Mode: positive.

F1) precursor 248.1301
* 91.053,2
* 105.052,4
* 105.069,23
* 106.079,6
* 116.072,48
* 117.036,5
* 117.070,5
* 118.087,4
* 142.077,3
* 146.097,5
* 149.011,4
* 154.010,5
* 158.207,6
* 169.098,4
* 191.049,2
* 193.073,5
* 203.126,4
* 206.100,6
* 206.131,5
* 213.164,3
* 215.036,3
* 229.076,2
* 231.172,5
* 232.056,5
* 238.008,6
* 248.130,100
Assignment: C14H18NO3+; most likely C14H17NO3 as [M+H]+. No structure assigned. Likely class: Carboxylic acids and derivatives. Estimated probability 0.73. It comes off at 3.9 min.
Peaks:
  248.130 = C14H18NO3+ precursor
  146.097 = C10H12N+
  118.087 = C5H12NO2+
  117.070 = C9H9+
  116.072 = C5H10NO2+
  105.069 = C8H9+

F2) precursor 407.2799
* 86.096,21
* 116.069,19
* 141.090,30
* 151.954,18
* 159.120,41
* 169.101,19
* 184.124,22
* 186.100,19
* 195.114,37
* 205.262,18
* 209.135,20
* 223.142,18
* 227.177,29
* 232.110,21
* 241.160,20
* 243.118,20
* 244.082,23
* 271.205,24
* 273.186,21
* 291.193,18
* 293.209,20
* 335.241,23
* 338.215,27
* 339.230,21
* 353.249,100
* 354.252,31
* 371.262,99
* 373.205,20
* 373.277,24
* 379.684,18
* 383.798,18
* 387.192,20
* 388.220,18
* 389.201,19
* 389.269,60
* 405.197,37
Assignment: Losses from the precursor: H2O to 389.269, 2 H2O to 371.262, 3 H2O to 353.249. Small ions: 116.069 C5H10NO2+, 86.096 C5H12N+. No formula scored well. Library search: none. It comes off at 3.9 min.

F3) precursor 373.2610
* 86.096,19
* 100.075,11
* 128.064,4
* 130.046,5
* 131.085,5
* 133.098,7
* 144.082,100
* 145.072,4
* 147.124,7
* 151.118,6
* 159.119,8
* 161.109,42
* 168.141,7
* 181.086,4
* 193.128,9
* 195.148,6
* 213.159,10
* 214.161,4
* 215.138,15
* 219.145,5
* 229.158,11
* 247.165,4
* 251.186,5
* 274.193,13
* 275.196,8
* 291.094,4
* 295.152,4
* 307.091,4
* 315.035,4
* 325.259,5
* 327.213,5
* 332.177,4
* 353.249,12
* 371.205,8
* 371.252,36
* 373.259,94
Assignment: C21H33N4O2+; most likely C21H32N4O2 as [M+H]+. No structure assigned. This scan alone may not settle the call. Estimated probability 0.85. It comes off at 3.8 min.
Peaks:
  373.259 = C21H33N4O2+ precursor
  274.193 = C16H24N3O+
  251.186 = C13H23N4O+
  229.158 = C16H21O+
  213.159 = C11H21N2O2+
  195.148 = C11H19N2O+
  161.109 = C10H13N2+
  159.119 = C12H15+
  151.118 = C4H15N4O2+
  147.124 = C5H15N4O+
  145.072 = C4H9N4O2+
  144.082 = C10H10N+
  133.098 = C5H13N2O2+
  131.085 = C10H11+
  100.075 = C5H10NO+
  86.096 = C5H12N+

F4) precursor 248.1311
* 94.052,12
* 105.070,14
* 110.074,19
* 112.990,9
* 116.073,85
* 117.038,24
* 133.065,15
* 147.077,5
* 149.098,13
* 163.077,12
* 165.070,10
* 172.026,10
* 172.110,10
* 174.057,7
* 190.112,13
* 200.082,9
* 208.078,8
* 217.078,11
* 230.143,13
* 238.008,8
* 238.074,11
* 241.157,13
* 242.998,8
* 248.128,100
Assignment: C14H18NO3+; most likely C14H17NO3 as [M+H]+. No structure assigned. This scan alone may not settle the call. Estimated probability 0.91. It comes off at 3.9 min.
Peaks:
  248.128 = C14H18NO3+ precursor
  174.057 = C10H8NO2+
  165.070 = C13H9+
  163.077 = C10H11O2+
  149.098 = C10H13O+
  133.065 = C9H9O+
  116.073 = C5H10NO2+
  105.070 = C8H9+
  94.052 = C2H8NO3+

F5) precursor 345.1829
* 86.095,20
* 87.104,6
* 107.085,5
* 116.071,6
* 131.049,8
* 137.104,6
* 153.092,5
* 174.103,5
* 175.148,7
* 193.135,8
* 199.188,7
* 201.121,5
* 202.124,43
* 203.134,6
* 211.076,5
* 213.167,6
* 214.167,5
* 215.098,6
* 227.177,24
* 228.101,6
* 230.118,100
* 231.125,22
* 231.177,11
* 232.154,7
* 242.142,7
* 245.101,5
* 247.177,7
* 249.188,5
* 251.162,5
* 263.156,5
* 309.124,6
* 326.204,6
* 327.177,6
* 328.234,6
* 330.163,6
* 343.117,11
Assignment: Best ion formula, uncertain: C19H25N2O4+. Estimated probability 0.59. It comes off at 3.9 min.
Peaks:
  263.156 = C18H19N2+
  249.188 = C16H25O2+
  242.142 = C12H20NO4+
  231.177 = C16H23O+
  230.118 = C14H16NO2+
  228.101 = C14H14NO2+
  213.167 = C16H21+
  211.076 = C14H11O2+
  202.124 = C13H16NO+
  193.135 = C11H17N2O+
  175.148 = C13H19+
  153.092 = C9H13O2+
  131.049 = C9H7O+
  116.071 = C5H10NO2+
  107.085 = C8H11+
  86.095 = C5H12N+

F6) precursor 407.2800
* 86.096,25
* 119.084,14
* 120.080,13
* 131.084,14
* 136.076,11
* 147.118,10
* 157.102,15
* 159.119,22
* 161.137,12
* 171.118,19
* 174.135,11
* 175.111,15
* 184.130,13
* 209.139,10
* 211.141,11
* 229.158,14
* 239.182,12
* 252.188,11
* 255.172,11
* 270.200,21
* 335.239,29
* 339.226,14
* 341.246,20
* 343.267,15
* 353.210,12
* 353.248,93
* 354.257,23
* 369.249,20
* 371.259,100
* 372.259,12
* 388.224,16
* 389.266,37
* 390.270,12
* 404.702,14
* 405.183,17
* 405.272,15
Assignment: Losses from the precursor: 2 H2O to 371.259, 3 H2O to 353.248, CH2O2 + H2O to 343.267. Small ions: 86.096 C5H12N+. No formula scored well. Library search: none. It comes off at 3.8 min.

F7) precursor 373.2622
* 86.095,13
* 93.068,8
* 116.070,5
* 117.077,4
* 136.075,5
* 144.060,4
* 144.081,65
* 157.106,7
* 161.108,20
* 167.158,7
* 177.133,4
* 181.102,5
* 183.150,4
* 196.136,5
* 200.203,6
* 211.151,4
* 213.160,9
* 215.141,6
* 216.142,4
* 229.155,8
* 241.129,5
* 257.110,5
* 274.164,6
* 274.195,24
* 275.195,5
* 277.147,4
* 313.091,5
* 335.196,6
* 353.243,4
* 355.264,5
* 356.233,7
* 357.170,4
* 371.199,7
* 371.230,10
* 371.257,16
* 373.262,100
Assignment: Small ions: 116.070 C5H10NO2+, 86.095 C5H12N+. Formula candidates: C21H33N4O2+, score 0.25. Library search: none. It comes off at 3.8 min.

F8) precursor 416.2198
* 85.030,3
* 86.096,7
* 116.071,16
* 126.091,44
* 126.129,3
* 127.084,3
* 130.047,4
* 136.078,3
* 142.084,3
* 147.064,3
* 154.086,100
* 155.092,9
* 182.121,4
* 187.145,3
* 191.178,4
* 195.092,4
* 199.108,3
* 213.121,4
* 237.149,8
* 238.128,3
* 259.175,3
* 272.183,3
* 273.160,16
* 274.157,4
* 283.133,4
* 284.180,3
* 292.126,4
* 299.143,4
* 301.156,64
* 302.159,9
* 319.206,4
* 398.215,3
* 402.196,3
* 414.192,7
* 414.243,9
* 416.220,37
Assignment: Best ion formula, uncertain: C22H30N3O5+. Estimated probability 0.51. It comes off at 3.8 min.
Peaks:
  416.220 = C22H30N3O5+ precursor
  301.156 = C17H21N2O3+
  273.160 = C16H21N2O2+
  237.149 = C14H21O3+
  154.086 = C8H12NO2+
  126.091 = C7H12NO+
  116.071 = C5H10NO2+
  86.096 = C5H12N+

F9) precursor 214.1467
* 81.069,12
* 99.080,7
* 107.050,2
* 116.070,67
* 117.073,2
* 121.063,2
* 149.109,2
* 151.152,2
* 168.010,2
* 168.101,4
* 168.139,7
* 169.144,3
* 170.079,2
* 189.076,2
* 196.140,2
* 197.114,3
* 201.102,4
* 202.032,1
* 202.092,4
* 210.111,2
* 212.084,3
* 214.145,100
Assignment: C11H20NO3+; most likely C11H19NO3 as [M+H]+. No structure assigned. Likely class: Carboxylic acids and derivatives. This scan alone may not settle the call. Estimated probability 0.90. It comes off at 3.7 min.
Peaks:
  214.145 = C11H20NO3+ precursor
  168.139 = C10H18NO+
  168.101 = C9H14NO2+
  116.070 = C5H10NO2+
  99.080 = C6H11O+
  81.069 = C6H9+
Structure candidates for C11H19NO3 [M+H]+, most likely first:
  1-(4-methylpentanoyl)pyrrolidine-2-carboxylic acid, CC(C)CCC(=O)N1CCCC1C(=O)O (in silico) (9%)
  1-hexanoylpyrrolidine-2-carboxylic acid, CCCCCC(=O)N1CCCC1C(=O)O (3%)
  not listed (88%)

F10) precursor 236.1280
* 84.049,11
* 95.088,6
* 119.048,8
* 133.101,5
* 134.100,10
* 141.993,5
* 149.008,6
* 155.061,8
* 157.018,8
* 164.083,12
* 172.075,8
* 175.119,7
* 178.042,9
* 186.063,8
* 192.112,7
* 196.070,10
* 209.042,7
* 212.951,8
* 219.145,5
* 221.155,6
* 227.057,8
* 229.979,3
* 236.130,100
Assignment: Best ion formula, uncertain: C13H18NO3+. This scan alone may not settle the call. It comes off at 3.7 min.

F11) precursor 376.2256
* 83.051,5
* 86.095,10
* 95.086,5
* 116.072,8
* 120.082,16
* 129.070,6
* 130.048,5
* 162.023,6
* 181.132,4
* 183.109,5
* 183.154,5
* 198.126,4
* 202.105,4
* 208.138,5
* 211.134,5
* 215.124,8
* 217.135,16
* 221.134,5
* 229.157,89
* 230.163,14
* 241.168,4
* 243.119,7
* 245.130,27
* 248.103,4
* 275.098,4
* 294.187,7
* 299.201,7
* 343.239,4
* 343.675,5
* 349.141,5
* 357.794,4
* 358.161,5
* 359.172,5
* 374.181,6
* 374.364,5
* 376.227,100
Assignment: Best ion formula, uncertain: C20H30N3O4+. Estimated probability 0.58. It comes off at 3.7 min.
Peaks:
  376.227 = C20H30N3O4+ precursor
  248.103 = C12H14N3O3+
  245.130 = C14H17N2O2+
  243.119 = C19H15+
  221.134 = C17H17+
  217.135 = C13H17N2O+
  211.134 = C12H19O3+
  198.126 = C9H16N3O2+
  129.070 = C10H9+
  120.082 = C8H10N+
  116.072 = C5H10NO2+
  95.086 = C7H11+
  86.095 = C5H12N+
  83.051 = C5H7O+
Structure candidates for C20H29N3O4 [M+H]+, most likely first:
  Phe-Pro-Ile, CCC(C)C(NC(=O)C1CCCN1C(=O)C(N)Cc1ccccc1)C(=O)O (38%)
  CC(C)C(NC(=O)C1CCN(C(=O)C(N)Cc2ccccc2)CC1)C(=O)O (5%)
  not listed (57%)

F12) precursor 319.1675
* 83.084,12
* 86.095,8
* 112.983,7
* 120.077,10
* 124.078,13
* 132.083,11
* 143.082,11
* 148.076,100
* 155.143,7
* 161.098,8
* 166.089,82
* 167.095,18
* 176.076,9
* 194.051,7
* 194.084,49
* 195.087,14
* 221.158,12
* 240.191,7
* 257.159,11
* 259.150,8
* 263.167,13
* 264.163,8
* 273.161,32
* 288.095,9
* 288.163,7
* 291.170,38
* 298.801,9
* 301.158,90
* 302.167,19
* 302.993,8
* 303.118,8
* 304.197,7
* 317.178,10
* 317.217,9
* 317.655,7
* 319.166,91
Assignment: C17H23N2O4+; most likely C17H22N2O4 as [M+H]+. No structure assigned. Estimated probability 0.90. It comes off at 3.8 min.
Peaks:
  319.166 = C17H23N2O4+ precursor
  301.158 = C17H21N2O3+
  291.170 = C16H23N2O3+
  273.161 = C16H21N2O2+
  264.163 = C15H22NO3+
  263.167 = C16H23O3+
  194.084 = C10H12NO3+
  166.089 = C9H12NO2+
  161.098 = C11H13O+
  155.143 = C10H19O+
  148.076 = C9H10NO+
  143.082 = C6H11N2O2+
  132.083 = C9H10N+
  124.078 = C7H10NO+
  86.095 = C5H12N+

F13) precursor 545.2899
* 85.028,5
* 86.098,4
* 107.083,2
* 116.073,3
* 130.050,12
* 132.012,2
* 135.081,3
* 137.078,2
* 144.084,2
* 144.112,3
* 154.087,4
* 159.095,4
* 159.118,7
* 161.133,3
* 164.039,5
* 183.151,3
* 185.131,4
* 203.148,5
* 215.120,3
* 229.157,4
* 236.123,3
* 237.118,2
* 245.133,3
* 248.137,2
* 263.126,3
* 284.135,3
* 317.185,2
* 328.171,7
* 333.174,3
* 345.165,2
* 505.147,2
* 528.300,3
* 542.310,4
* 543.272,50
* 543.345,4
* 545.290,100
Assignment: Small ions: 116.073 C5H10NO2+, 86.098 C5H12N+. No formula scored well. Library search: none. It comes off at 3.8 min.

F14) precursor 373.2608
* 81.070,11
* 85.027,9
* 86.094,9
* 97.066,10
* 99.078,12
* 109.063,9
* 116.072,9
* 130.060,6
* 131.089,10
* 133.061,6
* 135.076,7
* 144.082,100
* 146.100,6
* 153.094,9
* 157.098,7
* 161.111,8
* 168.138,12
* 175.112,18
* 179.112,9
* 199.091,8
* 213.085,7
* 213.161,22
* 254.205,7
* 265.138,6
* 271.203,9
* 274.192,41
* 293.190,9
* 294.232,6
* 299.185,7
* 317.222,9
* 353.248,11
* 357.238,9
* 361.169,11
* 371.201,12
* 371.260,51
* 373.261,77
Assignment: C21H33N4O2+; most likely C21H32N4O2 as [M+H]+. No structure assigned. This scan alone may not settle the call. Estimated probability 0.82. It comes off at 3.8 min.
Peaks:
  373.261 = C21H33N4O2+ precursor
  317.222 = C19H29N2O2+
  299.185 = C17H23N4O+
  274.192 = C16H24N3O+
  213.161 = C11H21N2O2+
  175.112 = C12H15O+
  157.098 = C7H13N2O2+
  153.094 = C9H13O2+
  144.082 = C10H10N+
  116.072 = C5H10NO2+
  97.066 = C6H9O+
  81.070 = C6H9+

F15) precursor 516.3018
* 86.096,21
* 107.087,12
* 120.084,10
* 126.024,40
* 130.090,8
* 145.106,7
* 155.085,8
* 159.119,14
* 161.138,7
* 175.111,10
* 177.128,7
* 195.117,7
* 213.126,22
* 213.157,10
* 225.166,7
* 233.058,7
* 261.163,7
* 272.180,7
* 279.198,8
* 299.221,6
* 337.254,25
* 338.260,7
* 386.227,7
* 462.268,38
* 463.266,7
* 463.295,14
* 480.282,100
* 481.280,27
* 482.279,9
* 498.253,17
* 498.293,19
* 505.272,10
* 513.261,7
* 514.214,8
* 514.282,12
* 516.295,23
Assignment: [M+H]+ of C26H45NO7S; probably taurohyocholic acid, CC(CCC(=O)NCCS(=O)(=O)O)C1CCC2C3C(O)C(O)C4CC(O)CCC4(C)C3CCC12C or a near isomer. Likely class: Steroids and steroid derivatives. Estimated probability 0.73. It comes off at 3.9 min.
Peaks:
  498.293 = C26H44NO6S+
  480.282 = C26H42NO5S+
  462.268 = C26H40NO4S+
  386.227 = C16H36NO7S+
  299.221 = C17H31O4+
  261.163 = C20H21+
  195.117 = C15H15+
  177.128 = C12H17O+
  175.111 = C12H15O+
  161.138 = C9H21S+
  155.085 = C12H11+
  145.106 = C8H17S+
  126.024 = C2H8NO3S+
  120.084 = C5H14NS+
  107.087 = C8H11+
  86.096 = C5H12N+
Structure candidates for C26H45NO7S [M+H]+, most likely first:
  taurohyocholic acid, CC(CCC(=O)NCCS(=O)(=O)O)C1CCC2C3C(O)C(O)C4CC(O)CCC4(C)C3CCC12C (22%)
  CC(CCC(=O)NCCS(=O)(=O)O)C1CCC2C3(O)CCC4CC(O)CCC4(C)C3CC(O)C12C (6%)
  not listed (72%)

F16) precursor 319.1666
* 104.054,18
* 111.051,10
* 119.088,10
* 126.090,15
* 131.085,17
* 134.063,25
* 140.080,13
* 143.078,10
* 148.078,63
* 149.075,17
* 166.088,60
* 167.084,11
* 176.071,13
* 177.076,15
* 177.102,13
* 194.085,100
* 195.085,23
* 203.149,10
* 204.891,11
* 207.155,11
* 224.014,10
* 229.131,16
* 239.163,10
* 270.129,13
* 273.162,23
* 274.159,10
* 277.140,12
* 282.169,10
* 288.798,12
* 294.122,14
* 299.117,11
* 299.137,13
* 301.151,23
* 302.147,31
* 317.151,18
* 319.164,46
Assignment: Best ion formula, uncertain: C17H23N2O4+. This scan alone may not settle the call. Much of the strong signal is not assigned to this ion. It comes off at 3.7 min.

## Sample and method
Species: Mus musculus
MS platform: maXis
Preparation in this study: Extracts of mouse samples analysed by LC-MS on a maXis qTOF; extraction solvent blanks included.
Study design: Mouse liver samples from models of steatohepatitis progressing to hepatocellular carcinoma (MUP-uPA diet model and STAM model) with different immune-deficient genotypes. Metabolomics compares genotypes against wild type.
Model: MUP-uPA
Genotype: Rag1 knockout
Study: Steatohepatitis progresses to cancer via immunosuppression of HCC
Tags: HCC, NAFLD, NASH
